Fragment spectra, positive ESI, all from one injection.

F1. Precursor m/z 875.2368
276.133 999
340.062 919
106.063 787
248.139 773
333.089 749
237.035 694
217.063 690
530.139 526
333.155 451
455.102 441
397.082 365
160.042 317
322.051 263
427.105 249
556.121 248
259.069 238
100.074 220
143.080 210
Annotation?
No confident match or formula. Retention 194 s.

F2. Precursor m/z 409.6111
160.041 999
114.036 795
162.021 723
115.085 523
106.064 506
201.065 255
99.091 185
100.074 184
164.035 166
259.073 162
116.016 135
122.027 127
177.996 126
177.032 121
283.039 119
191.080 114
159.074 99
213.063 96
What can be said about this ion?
Low-mass fragments fit 115.085 C5H11N2O+, 99.091 C5H11N2+. Retention 196 s.

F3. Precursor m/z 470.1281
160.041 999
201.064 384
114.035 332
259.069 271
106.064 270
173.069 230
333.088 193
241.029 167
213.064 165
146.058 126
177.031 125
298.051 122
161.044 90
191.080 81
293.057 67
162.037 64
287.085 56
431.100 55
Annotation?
Reads as calcium adduct ion (CaC15H27N4O9Na+). Confidence 0.53. Retention 205 s.

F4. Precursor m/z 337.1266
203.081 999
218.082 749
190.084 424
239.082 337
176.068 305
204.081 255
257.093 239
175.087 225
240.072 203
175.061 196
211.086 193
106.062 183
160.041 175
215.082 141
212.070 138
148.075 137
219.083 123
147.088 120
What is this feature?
Not annotated. Retention 226 s.

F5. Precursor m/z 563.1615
160.042 999 C6H10NO2S+
106.063 400 C7H8N+
333.091 324
259.070 302
201.064 284
241.030 194
114.035 184 C5H8NS+
298.053 148
217.063 123
213.065 108
173.070 97 C10H9N2O+
431.106 96
177.034 95
115.085 92 C5H11N2O+
195.023 91
202.067 91
293.059 85
143.080 84 C6H11N2O2+
Best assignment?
[M+H]+ of C25H30N4O7S2; a weak lead is CC1(C)SC2CC(=O)N2C1C(=O)OCOC(=O)C1N2C(=O)C(NC(=O)C(N)c3ccccc3)C2SC1(C)C or something close to it. Confidence 0.63. Retention 228 s.
Possible structures for C25H30N4O7S2 [M+H]+ (probability): 63% CC1(C)SC2CC(=O)N2C1C(=O)OCOC(=O)C1N2C(=O)C(NC(=O)C(N)c3ccccc3)C2SC1(C)C; 37% none of these

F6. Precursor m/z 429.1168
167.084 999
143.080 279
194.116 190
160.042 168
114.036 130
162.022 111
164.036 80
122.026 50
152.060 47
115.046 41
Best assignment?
Unassigned. Retention 233 s.

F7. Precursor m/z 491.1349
160.041 999 C6H10NO2S+
162.022 486 C5H8NO3S+
114.035 358 C5H8NS+
106.064 257 C7H8N+
259.073 249
333.088 204
201.064 198
283.040 135
340.065 107
213.063 102
173.070 83 C10H9N2O+
191.081 79 C10H11N2O2+
269.138 79
161.042 74
120.011 71 C3H6NO2S+
237.039 69
164.034 63 C8H6NO3+
122.028 60 C3H8NO2S+
Which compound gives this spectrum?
Ion formula probably C20H23N6O7S+. Confidence 0.60. Retention 236 s.
Possible structures for C20H22N6O7S [M+H]+ (probability): 48% CC1(C)SC2C(NC(=O)C(NC(=O)NN3CC(=O)NC3=O)c3ccccc3)C(=O)N2C1C(=O)O; 52% none of these

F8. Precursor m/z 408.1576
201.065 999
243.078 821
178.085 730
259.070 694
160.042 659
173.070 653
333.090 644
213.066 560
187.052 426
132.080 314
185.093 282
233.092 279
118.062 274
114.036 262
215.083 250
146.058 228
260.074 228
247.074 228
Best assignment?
Formula candidates: C20H27NO6P+, score 0.22; C19H26N3O5S+, score 0.14. Retention 238 s.

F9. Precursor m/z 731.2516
333.089 999
106.064 634 C7H8N+
223.106 472 C11H15N2O3+
160.041 381 C6H10NO2S+
334.094 273
201.063 245
382.141 232
259.068 206
232.062 185
249.086 178
217.060 172
191.081 157 C10H11N2O2+
287.085 156
365.116 139
178.084 134 C10H12NO2+
540.192 114
483.160 99
173.072 97 C7H13N2OS+
What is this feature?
Likely formula C33H42N6O9S2 ([M+H]+, ion C33H43N6O9S2+). Class: Carboxylic acids and derivatives. Confidence 0.86. Retention 249 s.
Possible structures for C33H42N6O9S2 [M+H]+ (probability): 15% COC(=O)C(NC(=O)C(NC(=O)C(NC(=O)C(N)c1ccccc1)C1NC(C(=O)O)C(C)(C)S1)c1ccccc1)C1NC(C(=O)O)C(C)(C)S1 (in silico); 85% none of these

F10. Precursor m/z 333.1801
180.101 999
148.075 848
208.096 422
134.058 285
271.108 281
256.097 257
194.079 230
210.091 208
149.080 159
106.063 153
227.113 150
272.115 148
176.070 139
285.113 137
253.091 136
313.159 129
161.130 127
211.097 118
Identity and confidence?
Formula candidates: C18H25N2O4+, score 0.23. Retention 264 s.

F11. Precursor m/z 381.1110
105.032 999 C7H5O+
160.041 879 C6H10NO2S+
197.079 609 C10H13O4+
114.037 474 C5H8NS+
198.089 193 C13H12NO+
206.026 159 C10H8NO2S+
182.056 105
170.090 81
154.032 78
201.062 71
180.120 68
87.027 66 C4H7S+
161.045 66
115.042 65
154.059 65
130.997 64 C4H3O5+
130.064 61 C9H8N+
169.082 61 C4H13N2O5+
What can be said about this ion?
Likely formula C17H20N2O6S ([M+H]+, ion C17H21N2O6S+). Confidence 0.72. Retention 274 s.
Possible structures for C17H20N2O6S [M+H]+ (probability): 10% CC1(C)SC2C(NC(O)C(C(=O)O)c3ccccc3)C(=O)N2C1C(=O)O; 90% none of these

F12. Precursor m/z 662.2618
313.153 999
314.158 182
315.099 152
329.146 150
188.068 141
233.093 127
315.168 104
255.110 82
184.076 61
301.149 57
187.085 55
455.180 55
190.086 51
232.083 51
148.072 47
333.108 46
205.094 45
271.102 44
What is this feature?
Formula candidates: C29H44NO16+, score 0.22; C36H40NO11+, score 0.09. Retention 366 s.

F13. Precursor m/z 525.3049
525.303 999 C26H46NaO9+ (precursor)
297.167 216
337.196 99
229.145 75
338.200 27
211.091 26 C9H16NaO4+
189.111 25 C9H17O4+
251.125 24
184.074 23
298.169 16
230.143 15
467.274 14
269.135 14
153.088 13
315.213 11
171.095 11
124.999 11
125.092 10 C6H14NaO+
Which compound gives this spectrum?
Likely formula C26H46O9 ([M+Na]+, ion C26H46NaO9+). Another ion of the same compound would help confirm this. Confidence 0.70. Retention 373 s.

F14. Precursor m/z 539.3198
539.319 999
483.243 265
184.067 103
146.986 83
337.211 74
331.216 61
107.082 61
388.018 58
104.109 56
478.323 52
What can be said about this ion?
The ion is C26H49N2NaO6P+. Another ion of the same compound would help confirm this. Retention 387 s.

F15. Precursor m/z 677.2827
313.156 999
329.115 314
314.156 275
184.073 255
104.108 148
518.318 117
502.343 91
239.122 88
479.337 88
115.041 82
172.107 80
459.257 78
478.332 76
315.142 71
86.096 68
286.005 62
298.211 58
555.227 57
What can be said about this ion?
Low-mass fragments fit 104.108 C5H14NO+, 86.096 C5H12N+. Retention 393 s.

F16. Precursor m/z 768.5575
184.073 999
627.535 594 C41H71O4+
628.540 315
341.304 303 C21H41O3+
330.281 121
133.101 66 C10H13+
203.176 65 C15H23+
342.312 62 C24H40N+
629.538 60
131.084 58 C10H11+
627.470 54 C36H68O6P+
95.084 53 C7H11+
119.086 53 C9H11+
185.076 50
395.316 45
146.980 44
267.267 44 C18H35O+
What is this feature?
Ion formula probably C43H79NO8P+. This scan alone may not settle the call. Confidence 0.71. Retention 606 s.

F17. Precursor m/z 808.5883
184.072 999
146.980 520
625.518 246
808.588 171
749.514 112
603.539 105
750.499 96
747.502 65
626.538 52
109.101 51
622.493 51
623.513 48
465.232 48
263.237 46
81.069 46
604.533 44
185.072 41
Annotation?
Mass differences fit C3H9N to 749.514. Low-mass fragments fit 109.101 C8H13+. Retention 660 s.

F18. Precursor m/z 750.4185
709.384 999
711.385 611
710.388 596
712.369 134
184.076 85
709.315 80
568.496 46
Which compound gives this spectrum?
Formula candidates: C41H61NNaO10+, score 0.11. Retention 692 s.

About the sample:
Source: Homo sapiens
Mass spectrometer: maXis
Sample metadata: material: plasma
Study: S aureus infection biomarkers
